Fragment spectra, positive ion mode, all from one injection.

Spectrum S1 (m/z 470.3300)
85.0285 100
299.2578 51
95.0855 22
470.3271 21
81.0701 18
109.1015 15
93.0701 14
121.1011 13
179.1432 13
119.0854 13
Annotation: Best ion formula, uncertain: C29H44NO4+. Likely class: Fatty Acyls. (p = 0.85). Observed at 310 s.
Assigned peaks: 470.3271 = C29H44NO4+ precursor; 299.2578 = C18H35O3+ (loss of C11H9NO); 179.1432 = C12H19O+; 121.1011 = C9H13+; 119.0854 = C9H11+; 109.1015 = C8H13+; 95.0855 = C7H11+; 93.0701 = C7H9+; 85.0285 = C4H5O2+; 81.0701 = C6H9+

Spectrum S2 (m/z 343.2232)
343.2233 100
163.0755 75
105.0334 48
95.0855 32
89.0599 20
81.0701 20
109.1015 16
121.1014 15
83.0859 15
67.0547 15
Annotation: By mass alone: 121.1014 C9H13+, 109.1015 C8H13+, 95.0855 C7H11+, 89.0599 C4H9O2+, 83.0859 C6H11+, 81.0701 C6H9+, 67.0547 C5H7+. Often a marker: 89.0599 (polyethylene glycol unit); isomers are possible. Candidate ion formulas, none certain: C17H31N2O5+, score 0.44. Observed at 315 s.

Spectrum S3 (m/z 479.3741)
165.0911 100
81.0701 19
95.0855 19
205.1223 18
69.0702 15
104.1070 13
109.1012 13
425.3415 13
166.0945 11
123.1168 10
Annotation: Tentatively Cc1c(C)c2c(c(C)c1O)CCC(C)(CCCC(C)CCCC(C)(O)CCC(O)C(C)(C)O)O2 or a related isomer (C29H50O5, [M+H]+). Likely class: Prenol lipids. (p = 0.51). Observed at 315 s.
Assigned peaks: 425.3415 = C29H45O2+ (loss of 3 H2O); 205.1223 = C13H17O2+; 165.0911 = C10H13O2+; 123.1168 = C9H15+; 109.1012 = C8H13+; 95.0855 = C7H11+; 81.0701 = C6H9+; 69.0702 = C5H9+
Ranked candidates for C29H50O5 [M+H]+: 11% Cc1c(C)c2c(c(C)c1O)CCC(C)(CCCC(C)CCCC(C)(O)CCC(O)C(C)(C)O)O2; 6% CCC(O)C(O)CCC(C)(O)CCCC(C)CCCC1(C)CCc2c(C)c(O)c(C)c(C)c2O1; 4% Cc1c(C)c2c(c(C)c1O)CCC(C)(CCCC(CO)CCCC(CO)CCCC(C)CO)O2; 79% something else

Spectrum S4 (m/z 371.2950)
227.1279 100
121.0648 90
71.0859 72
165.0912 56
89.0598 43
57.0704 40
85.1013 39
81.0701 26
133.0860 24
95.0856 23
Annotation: By mass alone: 95.0856 C7H11+, 89.0598 C4H9O2+, 85.1013 C6H13+, 81.0701 C6H9+, 71.0859 C5H11+, 57.0704 C4H9+. Often a marker: 89.0598 (polyethylene glycol unit); isomers are possible. Observed at 324 s.

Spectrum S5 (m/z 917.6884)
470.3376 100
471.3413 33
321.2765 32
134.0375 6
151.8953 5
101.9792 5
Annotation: Best ion formula, uncertain: C58H93O8+. This ion alone may not settle the call. (p = 0.69). Observed at 335 s.
Assigned peaks: 470.3376 = C30H46O4+•; 321.2765 = C21H37O2+

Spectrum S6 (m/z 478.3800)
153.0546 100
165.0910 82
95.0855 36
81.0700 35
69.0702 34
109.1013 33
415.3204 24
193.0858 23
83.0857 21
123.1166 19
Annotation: By mass alone: 123.1166 C9H15+, 109.1013 C8H13+, 95.0855 C7H11+, 83.0857 C6H11+, 81.0700 C6H9+, 69.0702 C5H9+. Observed at 345 s.

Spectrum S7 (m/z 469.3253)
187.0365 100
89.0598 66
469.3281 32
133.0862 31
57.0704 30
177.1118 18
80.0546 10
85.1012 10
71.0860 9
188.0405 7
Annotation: Best ion formula, uncertain: C28H46NaO4+. This ion alone may not settle the call. (p = 0.54). Observed at 349 s.
Assigned peaks: 469.3281 = C28H46NaO4+ precursor; 187.0365 = C9H8NaO3+; 85.1012 = C6H13+; 71.0860 = C5H11+; 57.0704 = C4H9+

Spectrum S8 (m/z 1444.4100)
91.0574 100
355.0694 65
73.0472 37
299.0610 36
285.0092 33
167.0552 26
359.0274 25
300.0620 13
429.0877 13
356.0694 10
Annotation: Reads as siloxane background ion. (p = 0.95). Observed at 360 s.

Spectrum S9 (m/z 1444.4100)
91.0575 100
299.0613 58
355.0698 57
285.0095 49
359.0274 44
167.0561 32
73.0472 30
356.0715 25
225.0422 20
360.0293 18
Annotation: Reads as siloxane background ion. (p = 0.95). Observed at 428 s.

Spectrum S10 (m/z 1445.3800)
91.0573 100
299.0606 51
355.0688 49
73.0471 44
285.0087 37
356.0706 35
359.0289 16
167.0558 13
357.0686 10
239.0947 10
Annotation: Reads as siloxane background ion. (p = 0.95). Observed at 436 s.

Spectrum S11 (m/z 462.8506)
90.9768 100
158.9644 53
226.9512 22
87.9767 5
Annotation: Probably not a sample metabolite as such: salt cluster ion, C4H8O10Cl2Na6K+. (p = 0.87). Observed at 448 s.

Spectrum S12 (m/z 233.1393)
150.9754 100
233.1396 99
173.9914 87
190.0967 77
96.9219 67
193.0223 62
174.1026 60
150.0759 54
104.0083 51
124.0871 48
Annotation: Best ion formula, uncertain: C12H17N4O+. This ion alone may not settle the call. Observed at 461 s.

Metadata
Species: Mus musculus
MS platform: Q Exactive
Preparation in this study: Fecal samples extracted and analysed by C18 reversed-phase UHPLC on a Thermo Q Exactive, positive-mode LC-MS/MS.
This injection: medium: high-fat diet; material: feces; latitude and longitude as deposited: 42.06 N, 87.67 W; treatment: control (no sleep disruption); strain: C57BL/6N; time: day 4 of sleep disruption; method: C18 RP UHPLC, Q Exactive, positive mode
Dataset: ONR MouseStudy
